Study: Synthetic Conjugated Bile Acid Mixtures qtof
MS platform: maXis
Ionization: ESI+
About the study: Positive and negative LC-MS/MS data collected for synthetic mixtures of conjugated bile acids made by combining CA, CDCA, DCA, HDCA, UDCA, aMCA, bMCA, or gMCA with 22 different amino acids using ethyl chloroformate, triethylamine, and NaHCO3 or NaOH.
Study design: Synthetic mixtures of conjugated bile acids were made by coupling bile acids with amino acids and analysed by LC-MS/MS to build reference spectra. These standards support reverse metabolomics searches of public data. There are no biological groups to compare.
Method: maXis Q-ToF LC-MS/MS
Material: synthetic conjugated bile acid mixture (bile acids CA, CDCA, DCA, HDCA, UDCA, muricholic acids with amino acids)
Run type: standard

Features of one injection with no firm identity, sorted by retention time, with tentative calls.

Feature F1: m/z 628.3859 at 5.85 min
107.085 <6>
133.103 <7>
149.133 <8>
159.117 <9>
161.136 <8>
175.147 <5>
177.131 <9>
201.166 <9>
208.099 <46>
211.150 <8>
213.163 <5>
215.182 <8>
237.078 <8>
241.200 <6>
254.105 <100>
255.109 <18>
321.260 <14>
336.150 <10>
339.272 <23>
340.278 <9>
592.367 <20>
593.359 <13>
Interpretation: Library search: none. No formula scored well. Precursor loses 2 H2O to 592.367. Fragments with one fitting formula: 159.117 C12H15+, 149.133 C11H17+, 107.085 C8H11+.

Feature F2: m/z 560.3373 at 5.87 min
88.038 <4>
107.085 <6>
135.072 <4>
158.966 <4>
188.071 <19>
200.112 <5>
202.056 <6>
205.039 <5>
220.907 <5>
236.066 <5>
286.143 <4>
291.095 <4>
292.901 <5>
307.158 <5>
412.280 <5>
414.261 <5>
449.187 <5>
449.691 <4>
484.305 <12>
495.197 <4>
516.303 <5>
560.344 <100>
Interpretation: Best ion formula, uncertain: C30H51NNaO5S+. This ion alone may not settle the call.

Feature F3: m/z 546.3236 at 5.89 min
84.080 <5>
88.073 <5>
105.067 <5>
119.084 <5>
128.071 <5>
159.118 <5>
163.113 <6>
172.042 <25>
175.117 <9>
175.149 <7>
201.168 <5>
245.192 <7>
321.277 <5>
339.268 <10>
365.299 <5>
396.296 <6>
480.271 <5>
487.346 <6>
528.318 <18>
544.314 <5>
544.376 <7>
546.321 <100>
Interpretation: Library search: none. No formula scored well. Fragments with one fitting formula: 163.113 C11H15O+, 159.118 C12H15+, 84.080 C5H10N+. Possible markers: 84.080 (lysine or pipecolate immonium).

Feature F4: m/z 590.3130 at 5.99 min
216.003 <2>
216.034 <43> (C8H10NO4S+)
217.040 <2>
218.030 <2> (C7H8NO7+)
472.291 <8> (C28H42NO3S+)
473.283 <2>
572.313 <7>
573.308 <2>
590.313 <100> (C30H49NNaO7S+ precursor)
Interpretation: Ion C30H49NNaO7S+, likely [M+Na]+ of C30H49NO7S; structure open. Class: Steroids and steroid derivatives. This scan alone may not settle the call. Estimated probability 0.90.

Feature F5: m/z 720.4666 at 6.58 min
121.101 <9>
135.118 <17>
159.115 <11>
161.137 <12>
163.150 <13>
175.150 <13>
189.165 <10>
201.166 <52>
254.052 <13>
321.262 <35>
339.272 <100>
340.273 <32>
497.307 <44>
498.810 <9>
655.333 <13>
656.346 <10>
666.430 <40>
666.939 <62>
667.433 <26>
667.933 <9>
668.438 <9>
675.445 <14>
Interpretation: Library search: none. No formula scored well. Precursor loses CH3NO to 675.445. Fragments with one fitting formula: 135.118 C10H15+.

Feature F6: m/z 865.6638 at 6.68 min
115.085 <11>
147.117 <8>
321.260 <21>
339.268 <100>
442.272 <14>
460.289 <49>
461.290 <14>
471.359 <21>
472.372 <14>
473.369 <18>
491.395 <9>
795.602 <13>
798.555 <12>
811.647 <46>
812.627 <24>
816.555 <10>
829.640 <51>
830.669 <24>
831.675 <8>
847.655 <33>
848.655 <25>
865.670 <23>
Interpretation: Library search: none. No formula scored well. Precursor loses H2O to 847.655. Fragments with one fitting formula: 147.117 C11H15+.

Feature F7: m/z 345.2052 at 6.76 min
123.040 <7>
147.082 <5> (C10H11O+)
161.022 <51>
182.895 <6>
184.130 <5>
184.891 <5>
201.091 <100> (C13H13O2+)
202.093 <11>
207.173 <9>
217.089 <8>
218.216 <7>
219.105 <12>
219.175 <5> (C15H23O+)
220.181 <7>
231.063 <23>
241.125 <5>
257.106 <9>
289.145 <11> (C17H21O4+)
313.998 <5>
343.145 <6>
343.226 <8>
345.203 <42> (C21H29O4+ precursor)
Interpretation: Best ion formula, uncertain: C21H29O4+. This scan alone may not settle the call. Estimated probability 0.67.

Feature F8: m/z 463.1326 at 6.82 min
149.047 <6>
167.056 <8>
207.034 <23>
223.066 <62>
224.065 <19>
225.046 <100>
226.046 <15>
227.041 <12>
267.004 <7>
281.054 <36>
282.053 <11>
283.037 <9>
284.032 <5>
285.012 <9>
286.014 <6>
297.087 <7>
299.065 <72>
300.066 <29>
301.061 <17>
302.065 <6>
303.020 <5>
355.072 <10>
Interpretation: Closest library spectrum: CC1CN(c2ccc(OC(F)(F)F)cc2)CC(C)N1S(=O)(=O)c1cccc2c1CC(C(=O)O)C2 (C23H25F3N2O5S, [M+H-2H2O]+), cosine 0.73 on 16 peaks; too weak to name it. No formula scored well.

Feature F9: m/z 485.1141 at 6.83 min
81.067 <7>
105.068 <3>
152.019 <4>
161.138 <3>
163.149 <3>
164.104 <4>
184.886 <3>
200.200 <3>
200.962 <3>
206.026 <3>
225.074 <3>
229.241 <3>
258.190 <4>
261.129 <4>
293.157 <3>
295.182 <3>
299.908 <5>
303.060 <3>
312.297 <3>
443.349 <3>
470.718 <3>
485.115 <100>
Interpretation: Best ion formula, uncertain: C23H21F3N2NaO3S+. This ion alone may not settle the call.

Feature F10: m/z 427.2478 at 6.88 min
80.946 <5>
81.068 <5>
83.081 <4>
109.101 <5> (C8H13+)
110.104 <7>
113.078 <4>
121.102 <4> (C9H13+)
123.036 <5>
127.112 <12> (C8H15O+)
136.916 <4>
167.106 <64>
168.111 <5>
171.007 <10>
172.011 <4>
185.120 <6>
189.016 <47> (C8H6NaO4+)
301.142 <38> (C16H22NaO4+)
302.148 <11>
315.122 <68> (C16H20NaO5+)
316.124 <20>
317.133 <7>
427.247 <100> (C24H36NaO5+ precursor)
Interpretation: Best ion formula, uncertain: C24H36NaO5+. This scan alone may not settle the call. Estimated probability 0.87.
Possible structures for C24H36O5 [M+Na]+ (probability): 2-O-octanoyl 1-O-octyl benzene-1,2-dicarboxylate, CCCCCCCCOC(=O)c1ccccc1C(=O)OC(=O)CCCCCCC: 0.16; other: 0.84

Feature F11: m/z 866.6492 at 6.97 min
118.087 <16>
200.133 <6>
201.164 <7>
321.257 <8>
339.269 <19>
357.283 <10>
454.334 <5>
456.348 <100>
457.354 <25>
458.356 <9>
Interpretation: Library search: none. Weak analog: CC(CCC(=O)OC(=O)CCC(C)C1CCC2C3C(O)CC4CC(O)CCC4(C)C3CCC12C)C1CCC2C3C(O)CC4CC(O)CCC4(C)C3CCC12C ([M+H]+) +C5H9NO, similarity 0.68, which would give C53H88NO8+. No formula scored well. Fragments with one fitting formula: 118.087 C5H12NO2+.
